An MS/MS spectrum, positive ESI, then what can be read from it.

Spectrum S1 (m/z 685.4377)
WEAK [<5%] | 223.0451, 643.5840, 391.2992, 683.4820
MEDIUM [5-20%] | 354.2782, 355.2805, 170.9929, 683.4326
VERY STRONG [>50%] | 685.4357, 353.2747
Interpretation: Tentative composition C42H63NaO4P+. This ion alone may not settle the call. Observed at 6.6 min.

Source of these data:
Sample origin: Paenibacillus
Mass spectrometer: impact HD
Sample: time: 48 h; medium: Nutrient Broth; material: bacterial culture extract
Title: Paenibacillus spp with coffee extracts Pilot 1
